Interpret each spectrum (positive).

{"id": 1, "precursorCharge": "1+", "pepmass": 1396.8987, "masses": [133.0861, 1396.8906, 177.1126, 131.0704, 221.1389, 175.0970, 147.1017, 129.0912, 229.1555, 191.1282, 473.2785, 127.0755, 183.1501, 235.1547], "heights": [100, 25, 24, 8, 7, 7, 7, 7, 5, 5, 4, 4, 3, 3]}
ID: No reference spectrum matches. No confident formula. Fragments with one fitting formula: 147.1017 C7H15O3+, 133.0861 C6H13O3+, 131.0704 C6H11O3+, 129.0912 C7H13O2+. Commonly read as 133.0861 (polyethylene glycol unit), though other structures fit. It comes off at 437 s.

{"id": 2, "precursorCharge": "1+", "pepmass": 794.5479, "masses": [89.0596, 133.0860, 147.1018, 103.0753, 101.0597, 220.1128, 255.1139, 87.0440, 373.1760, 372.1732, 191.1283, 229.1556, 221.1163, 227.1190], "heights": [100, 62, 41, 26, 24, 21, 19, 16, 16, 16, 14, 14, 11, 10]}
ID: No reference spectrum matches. No confident formula. Fragments with one fitting formula: 147.1018 C7H15O3+, 133.0860 C6H13O3+, 103.0753 C5H11O2+, 101.0597 C5H9O2+, 89.0596 C4H9O2+, 87.0440 C4H7O2+. Commonly read as 133.0860 (polyethylene glycol unit), 89.0596 (polyethylene glycol unit), though other structures fit. It comes off at 437 s.

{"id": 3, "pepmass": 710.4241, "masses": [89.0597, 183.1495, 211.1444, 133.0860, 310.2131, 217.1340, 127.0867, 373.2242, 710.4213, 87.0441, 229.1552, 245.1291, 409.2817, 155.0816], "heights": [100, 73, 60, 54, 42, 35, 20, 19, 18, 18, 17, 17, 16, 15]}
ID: Best ion formula, uncertain: C37H56N7O7+. Estimated probability 0.56. It comes off at 439 s.
Fragment ions: m/z 87.0441 C4H7O2+ | m/z 127.0867 C6H11N2O+ | m/z 155.0816 C7H11N2O2+ | m/z 183.1495 C10H19N2O+ | m/z 211.1444 C11H19N2O2+ | m/z 217.1340 C13H17N2O+ | m/z 229.1552 C11H21N2O3+ | m/z 245.1291 C14H17N2O2+ | m/z 310.2131 C16H28N3O3+ | m/z 373.2242 C20H29N4O3+ | m/z 409.2817 C21H37N4O4+ | m/z 710.4213 C37H56N7O7+ precursor

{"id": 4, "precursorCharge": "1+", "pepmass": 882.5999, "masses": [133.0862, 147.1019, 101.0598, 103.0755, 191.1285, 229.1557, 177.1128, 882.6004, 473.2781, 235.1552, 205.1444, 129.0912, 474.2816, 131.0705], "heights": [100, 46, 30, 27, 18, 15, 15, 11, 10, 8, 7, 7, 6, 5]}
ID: Best ion formula, uncertain: C41H88NO18+. Estimated probability 0.52. It comes off at 439 s.
Fragment ions: m/z 101.0598 C5H9O2+ | m/z 103.0755 C5H11O2+ | m/z 129.0912 C7H13O2+ | m/z 131.0705 C6H11O3+ | m/z 133.0862 C6H13O3+ | m/z 147.1019 C7H15O3+ | m/z 177.1128 C8H17O4+ | m/z 191.1285 C9H19O4+ | m/z 205.1444 C10H21O4+ | m/z 235.1552 C11H23O5+ | m/z 473.2781 C27H39NO6+• | m/z 882.6004 C41H88NO18+ precursor

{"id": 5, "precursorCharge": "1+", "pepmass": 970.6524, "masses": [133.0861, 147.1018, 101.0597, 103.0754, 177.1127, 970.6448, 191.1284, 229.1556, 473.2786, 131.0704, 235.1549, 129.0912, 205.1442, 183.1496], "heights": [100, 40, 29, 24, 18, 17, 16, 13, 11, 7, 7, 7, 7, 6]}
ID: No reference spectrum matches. No confident formula. Fragments with one fitting formula: 147.1018 C7H15O3+, 133.0861 C6H13O3+, 131.0704 C6H11O3+, 129.0912 C7H13O2+, 103.0754 C5H11O2+, 101.0597 C5H9O2+. Commonly read as 133.0861 (polyethylene glycol unit), though other structures fit. It comes off at 439 s.

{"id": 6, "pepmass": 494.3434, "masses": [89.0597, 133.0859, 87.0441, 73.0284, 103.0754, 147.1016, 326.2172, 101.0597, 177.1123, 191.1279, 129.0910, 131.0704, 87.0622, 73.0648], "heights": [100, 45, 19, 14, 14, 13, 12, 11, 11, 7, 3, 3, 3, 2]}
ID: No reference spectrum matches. No confident formula. Fragments with one fitting formula: 147.1016 C7H15O3+, 133.0859 C6H13O3+, 103.0754 C5H11O2+, 101.0597 C5H9O2+, 89.0597 C4H9O2+, 87.0441 C4H7O2+, 73.0284 C3H5O2+. Commonly read as 133.0859 (polyethylene glycol unit), 89.0597 (polyethylene glycol unit), though other structures fit. It comes off at 440 s.

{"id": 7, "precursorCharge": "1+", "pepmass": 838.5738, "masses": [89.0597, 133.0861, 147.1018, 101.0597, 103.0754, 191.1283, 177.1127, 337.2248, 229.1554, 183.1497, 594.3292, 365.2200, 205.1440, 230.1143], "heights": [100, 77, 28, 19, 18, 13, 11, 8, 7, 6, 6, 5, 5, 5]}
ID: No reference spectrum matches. No confident formula. Fragments with one fitting formula: 147.1018 C7H15O3+, 133.0861 C6H13O3+, 103.0754 C5H11O2+, 101.0597 C5H9O2+, 89.0597 C4H9O2+. Commonly read as 133.0861 (polyethylene glycol unit), 89.0597 (polyethylene glycol unit), though other structures fit. It comes off at 440 s.

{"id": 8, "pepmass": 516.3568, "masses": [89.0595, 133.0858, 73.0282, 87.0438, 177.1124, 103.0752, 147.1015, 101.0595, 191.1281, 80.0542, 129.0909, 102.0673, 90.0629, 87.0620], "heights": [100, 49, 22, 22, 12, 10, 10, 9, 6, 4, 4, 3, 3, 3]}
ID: Best ion formula, uncertain: C24H54NO8S+. The call may need more than this one scan. Estimated probability 0.65. It comes off at 441 s.
Fragment ions: m/z 73.0282 C3H5O2+ | m/z 87.0438 C4H7O2+ | m/z 89.0595 C4H9O2+ | m/z 101.0595 C5H9O2+ | m/z 103.0752 C5H11O2+ | m/z 133.0858 C6H13O3+ | m/z 147.1015 C7H15O3+ | m/z 177.1124 C8H17O4+ | m/z 191.1281 C9H19O4+

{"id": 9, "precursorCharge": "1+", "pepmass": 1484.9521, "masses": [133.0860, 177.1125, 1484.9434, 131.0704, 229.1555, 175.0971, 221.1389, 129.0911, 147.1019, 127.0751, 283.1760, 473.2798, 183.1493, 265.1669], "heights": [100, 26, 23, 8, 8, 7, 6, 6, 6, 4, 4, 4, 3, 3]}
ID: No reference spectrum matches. No confident formula. Fragments with one fitting formula: 147.1019 C7H15O3+, 133.0860 C6H13O3+, 131.0704 C6H11O3+, 129.0911 C7H13O2+. Commonly read as 133.0860 (polyethylene glycol unit), though other structures fit. It comes off at 441 s.

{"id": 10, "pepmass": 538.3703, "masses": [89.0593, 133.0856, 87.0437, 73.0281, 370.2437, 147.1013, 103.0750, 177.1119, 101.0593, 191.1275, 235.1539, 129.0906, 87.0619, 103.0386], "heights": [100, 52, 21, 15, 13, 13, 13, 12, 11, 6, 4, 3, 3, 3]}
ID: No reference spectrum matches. No confident formula. Fragments with one fitting formula: 89.0593 C4H9O2+, 87.0437 C4H7O2+, 73.0281 C3H5O2+. Commonly read as 89.0593 (polyethylene glycol unit), though other structures fit. It comes off at 442 s.

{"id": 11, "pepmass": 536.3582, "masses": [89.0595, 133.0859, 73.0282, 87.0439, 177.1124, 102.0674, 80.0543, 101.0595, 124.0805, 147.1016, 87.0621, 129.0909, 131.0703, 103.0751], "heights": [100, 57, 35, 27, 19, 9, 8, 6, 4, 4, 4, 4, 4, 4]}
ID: Best ion formula, uncertain: C30H50NO7+. The call may need more than this one scan. Estimated probability 0.68. It comes off at 442 s.
Fragment ions: m/z 73.0282 C3H5O2+ | m/z 87.0439 C4H7O2+ | m/z 101.0595 C5H9O2+

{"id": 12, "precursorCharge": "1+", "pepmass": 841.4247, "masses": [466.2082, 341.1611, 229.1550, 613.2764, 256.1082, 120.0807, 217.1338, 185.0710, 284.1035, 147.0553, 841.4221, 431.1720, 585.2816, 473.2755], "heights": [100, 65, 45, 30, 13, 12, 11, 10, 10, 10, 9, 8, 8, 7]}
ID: Best ion formula, uncertain: C44H57N8O9+. Estimated probability 0.53. It comes off at 442 s.
Fragment ions: m/z 120.0807 C8H10N+ | m/z 147.0553 C8H7N2O+ | m/z 185.0710 C11H9N2O+ | m/z 217.1338 C13H17N2O+ | m/z 229.1550 C11H21N2O3+ | m/z 256.1082 C14H14N3O2+ | m/z 284.1035 C15H14N3O3+ | m/z 613.2764 C33H37N6O6+ | m/z 841.4221 C44H57N8O9+ precursor

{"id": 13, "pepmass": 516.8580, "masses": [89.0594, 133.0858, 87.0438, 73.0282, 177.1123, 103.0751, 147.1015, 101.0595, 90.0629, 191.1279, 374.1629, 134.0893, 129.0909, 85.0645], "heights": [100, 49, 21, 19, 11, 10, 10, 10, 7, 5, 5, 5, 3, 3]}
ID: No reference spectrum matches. No confident formula. Fragments with one fitting formula: 147.1015 C7H15O3+, 133.0858 C6H13O3+, 89.0594 C4H9O2+, 87.0438 C4H7O2+, 73.0282 C3H5O2+. Commonly read as 133.0858 (polyethylene glycol unit), 89.0594 (polyethylene glycol unit), though other structures fit. It comes off at 442 s.

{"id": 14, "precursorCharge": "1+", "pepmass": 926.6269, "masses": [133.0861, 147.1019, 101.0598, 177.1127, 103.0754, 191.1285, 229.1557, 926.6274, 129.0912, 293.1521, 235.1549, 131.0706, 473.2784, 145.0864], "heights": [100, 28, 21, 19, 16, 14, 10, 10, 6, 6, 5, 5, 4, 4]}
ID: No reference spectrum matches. No confident formula. Fragments with one fitting formula: 147.1019 C7H15O3+, 133.0861 C6H13O3+, 131.0706 C6H11O3+, 129.0912 C7H13O2+, 103.0754 C5H11O2+, 101.0598 C5H9O2+. Commonly read as 133.0861 (polyethylene glycol unit), though other structures fit. It comes off at 443 s.

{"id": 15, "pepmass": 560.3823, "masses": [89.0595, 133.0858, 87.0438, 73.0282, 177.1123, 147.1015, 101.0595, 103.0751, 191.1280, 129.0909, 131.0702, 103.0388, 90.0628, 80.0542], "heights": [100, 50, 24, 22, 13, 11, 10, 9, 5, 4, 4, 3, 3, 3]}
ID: Best ion formula, uncertain: C29H54NO9+. The call may need more than this one scan. Estimated probability 0.61. It comes off at 443 s.
Ranked candidates for C29H50O9 [M+NH4]+: CCCCCCCCCc1ccc(OCCOCCOCCOCCOCCOCCOCC(=O)O)cc1 (0.14) | CCC(C)CCC(CC)c1ccc(OCCOCCOCCOCCOCCOCCOCC(=O)O)cc1 (0.05) | other (0.81)
Fragment ions: m/z 73.0282 C3H5O2+ | m/z 87.0438 C4H7O2+ | m/z 89.0595 C4H9O2+ | m/z 101.0595 C5H9O2+ | m/z 103.0751 C5H11O2+ | m/z 129.0909 C7H13O2+ | m/z 133.0858 C6H13O3+ | m/z 147.1015 C7H15O3+ | m/z 177.1123 C8H17O4+ | m/z 191.1280 C9H19O4+

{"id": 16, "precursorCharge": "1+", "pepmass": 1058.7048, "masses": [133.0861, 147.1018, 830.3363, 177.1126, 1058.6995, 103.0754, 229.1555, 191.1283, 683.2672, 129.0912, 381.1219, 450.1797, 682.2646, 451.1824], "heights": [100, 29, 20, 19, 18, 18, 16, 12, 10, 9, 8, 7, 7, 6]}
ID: Best ion formula, uncertain: C49H104NO22+. Estimated probability 0.55. It comes off at 443 s.
Fragment ions: m/z 103.0754 C5H11O2+ | m/z 129.0912 C7H13O2+ | m/z 133.0861 C6H13O3+ | m/z 147.1018 C7H15O3+ | m/z 177.1126 C8H17O4+ | m/z 191.1283 C9H19O4+ | m/z 451.1824 C19H31O12+ | m/z 1058.6995 C49H104NO22+ precursor

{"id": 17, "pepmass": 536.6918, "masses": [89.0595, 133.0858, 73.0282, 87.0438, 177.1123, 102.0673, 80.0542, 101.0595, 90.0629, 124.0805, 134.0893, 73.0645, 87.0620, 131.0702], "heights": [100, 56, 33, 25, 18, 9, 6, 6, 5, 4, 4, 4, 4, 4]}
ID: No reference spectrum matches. No confident formula. Fragments with one fitting formula: 133.0858 C6H13O3+, 89.0595 C4H9O2+, 87.0438 C4H7O2+, 73.0282 C3H5O2+. Commonly read as 133.0858 (polyethylene glycol unit), 89.0595 (polyethylene glycol unit), though other structures fit. It comes off at 444 s.

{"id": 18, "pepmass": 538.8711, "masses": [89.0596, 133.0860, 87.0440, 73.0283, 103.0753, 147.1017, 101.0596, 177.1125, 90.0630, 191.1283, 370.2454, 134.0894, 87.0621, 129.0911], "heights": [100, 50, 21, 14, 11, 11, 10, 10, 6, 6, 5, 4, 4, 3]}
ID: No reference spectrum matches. No confident formula. Fragments with one fitting formula: 147.1017 C7H15O3+, 133.0860 C6H13O3+, 103.0753 C5H11O2+, 101.0596 C5H9O2+, 89.0596 C4H9O2+, 87.0440 C4H7O2+, 73.0283 C3H5O2+. Commonly read as 133.0860 (polyethylene glycol unit), 89.0596 (polyethylene glycol unit), though other structures fit. It comes off at 444 s.

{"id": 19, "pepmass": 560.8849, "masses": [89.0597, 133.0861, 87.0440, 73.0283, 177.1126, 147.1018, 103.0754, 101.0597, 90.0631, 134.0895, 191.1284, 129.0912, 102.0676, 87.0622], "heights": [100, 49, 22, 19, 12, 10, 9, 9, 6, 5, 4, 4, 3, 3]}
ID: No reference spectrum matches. No confident formula. Fragments with one fitting formula: 147.1018 C7H15O3+, 133.0861 C6H13O3+, 103.0754 C5H11O2+, 101.0597 C5H9O2+, 89.0597 C4H9O2+, 87.0440 C4H7O2+, 73.0283 C3H5O2+. Commonly read as 133.0861 (polyethylene glycol unit), 89.0597 (polyethylene glycol unit), though other structures fit. It comes off at 444 s.

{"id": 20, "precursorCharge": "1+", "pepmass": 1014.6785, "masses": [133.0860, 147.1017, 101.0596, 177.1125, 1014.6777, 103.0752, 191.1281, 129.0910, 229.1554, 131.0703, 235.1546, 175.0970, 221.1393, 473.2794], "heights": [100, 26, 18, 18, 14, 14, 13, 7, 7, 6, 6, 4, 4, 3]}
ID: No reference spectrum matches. No confident formula. Fragments with one fitting formula: 147.1017 C7H15O3+, 133.0860 C6H13O3+, 131.0703 C6H11O3+, 129.0910 C7H13O2+, 101.0596 C5H9O2+. Commonly read as 133.0860 (polyethylene glycol unit), though other structures fit. It comes off at 444 s.

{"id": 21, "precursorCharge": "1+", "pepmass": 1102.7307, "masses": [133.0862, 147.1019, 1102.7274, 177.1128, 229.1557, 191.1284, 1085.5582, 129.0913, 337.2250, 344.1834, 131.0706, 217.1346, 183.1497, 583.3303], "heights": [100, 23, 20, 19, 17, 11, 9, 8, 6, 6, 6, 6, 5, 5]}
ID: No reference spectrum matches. No confident formula. Fragments with one fitting formula: 147.1019 C7H15O3+, 133.0862 C6H13O3+, 131.0706 C6H11O3+, 129.0913 C7H13O2+. Commonly read as 133.0862 (polyethylene glycol unit), though other structures fit. It comes off at 444 s.

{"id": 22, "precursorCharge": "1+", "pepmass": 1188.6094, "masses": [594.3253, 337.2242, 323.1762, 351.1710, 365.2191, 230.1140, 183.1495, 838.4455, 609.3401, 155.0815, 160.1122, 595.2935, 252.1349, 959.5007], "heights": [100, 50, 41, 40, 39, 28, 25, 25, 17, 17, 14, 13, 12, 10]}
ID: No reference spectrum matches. No confident formula. Fragments with one fitting formula: 160.1122 C11H14N+, 155.0815 C7H11N2O2+. It comes off at 445 s.

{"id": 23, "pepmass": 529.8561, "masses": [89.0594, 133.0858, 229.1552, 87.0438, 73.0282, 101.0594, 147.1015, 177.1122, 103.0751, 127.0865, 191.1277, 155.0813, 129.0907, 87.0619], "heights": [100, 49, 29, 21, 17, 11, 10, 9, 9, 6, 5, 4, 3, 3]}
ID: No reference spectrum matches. No confident formula. Fragments with one fitting formula: 147.1015 C7H15O3+, 127.0865 C6H11N2O+, 89.0594 C4H9O2+, 87.0438 C4H7O2+, 73.0282 C3H5O2+. Commonly read as 89.0594 (polyethylene glycol unit), though other structures fit. It comes off at 445 s.

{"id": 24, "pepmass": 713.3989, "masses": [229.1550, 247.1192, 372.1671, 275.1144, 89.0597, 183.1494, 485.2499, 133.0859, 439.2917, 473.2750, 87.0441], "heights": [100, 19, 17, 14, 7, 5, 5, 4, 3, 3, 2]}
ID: Best ion formula, uncertain: C35H53N8O8+. Estimated probability 0.51. It comes off at 445 s.
Fragment ions: m/z 183.1494 C10H19N2O+ | m/z 229.1550 C11H21N2O3+ | m/z 247.1192 C12H15N4O2+ | m/z 275.1144 C13H15N4O3+ | m/z 485.2499 C24H33N6O5+

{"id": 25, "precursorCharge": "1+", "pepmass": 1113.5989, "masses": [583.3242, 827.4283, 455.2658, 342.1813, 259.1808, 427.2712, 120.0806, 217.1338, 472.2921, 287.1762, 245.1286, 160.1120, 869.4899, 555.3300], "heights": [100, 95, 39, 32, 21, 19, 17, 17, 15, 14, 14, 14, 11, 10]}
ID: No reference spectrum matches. No confident formula. Fragments with one fitting formula: 160.1120 C11H14N+, 120.0806 C8H10N+. Commonly read as 120.0806 (phenylalanine immonium), though other structures fit. It comes off at 445 s.

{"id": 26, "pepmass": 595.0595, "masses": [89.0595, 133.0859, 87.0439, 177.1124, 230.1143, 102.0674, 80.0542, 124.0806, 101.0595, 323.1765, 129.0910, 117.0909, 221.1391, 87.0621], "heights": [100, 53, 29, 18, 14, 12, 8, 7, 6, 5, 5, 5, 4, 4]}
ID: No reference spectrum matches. No confident formula. Fragments with one fitting formula: 133.0859 C6H13O3+, 129.0910 C7H13O2+, 89.0595 C4H9O2+, 87.0439 C4H7O2+. Commonly read as 133.0859 (polyethylene glycol unit), 89.0595 (polyethylene glycol unit), though other structures fit. It comes off at 446 s.

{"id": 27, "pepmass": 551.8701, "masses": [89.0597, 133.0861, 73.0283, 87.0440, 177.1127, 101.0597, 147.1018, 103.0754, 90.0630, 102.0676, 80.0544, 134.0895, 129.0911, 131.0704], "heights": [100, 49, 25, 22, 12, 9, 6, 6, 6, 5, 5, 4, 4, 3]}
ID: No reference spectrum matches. No confident formula. Fragments with one fitting formula: 147.1018 C7H15O3+, 133.0861 C6H13O3+, 103.0754 C5H11O2+, 101.0597 C5H9O2+, 89.0597 C4H9O2+, 87.0440 C4H7O2+, 73.0283 C3H5O2+. Commonly read as 133.0861 (polyethylene glycol unit), 89.0597 (polyethylene glycol unit), though other structures fit. It comes off at 446 s.

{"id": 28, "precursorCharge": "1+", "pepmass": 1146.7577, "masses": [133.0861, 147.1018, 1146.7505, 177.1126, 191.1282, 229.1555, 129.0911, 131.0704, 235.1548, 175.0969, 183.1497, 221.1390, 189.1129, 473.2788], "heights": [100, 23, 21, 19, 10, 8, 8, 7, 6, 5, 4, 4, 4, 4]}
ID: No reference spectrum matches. No confident formula. Fragments with one fitting formula: 147.1018 C7H15O3+, 133.0861 C6H13O3+, 131.0704 C6H11O3+, 129.0911 C7H13O2+. Commonly read as 133.0861 (polyethylene glycol unit), though other structures fit. It comes off at 446 s.

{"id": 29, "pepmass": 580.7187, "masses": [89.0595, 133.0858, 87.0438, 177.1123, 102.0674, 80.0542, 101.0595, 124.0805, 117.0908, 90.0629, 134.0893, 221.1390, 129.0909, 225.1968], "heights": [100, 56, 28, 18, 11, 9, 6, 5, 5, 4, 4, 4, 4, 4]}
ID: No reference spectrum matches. No confident formula. Fragments with one fitting formula: 133.0858 C6H13O3+, 89.0595 C4H9O2+, 87.0438 C4H7O2+. Commonly read as 133.0858 (polyethylene glycol unit), 89.0595 (polyethylene glycol unit), though other structures fit. It comes off at 446 s.

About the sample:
Species: Escherichia coli
MS platform: Orbitrap ID-X
Sample: medium: LB; extract: XAD resin; method: Orbitrap ID-X LC-MS/MS
Study: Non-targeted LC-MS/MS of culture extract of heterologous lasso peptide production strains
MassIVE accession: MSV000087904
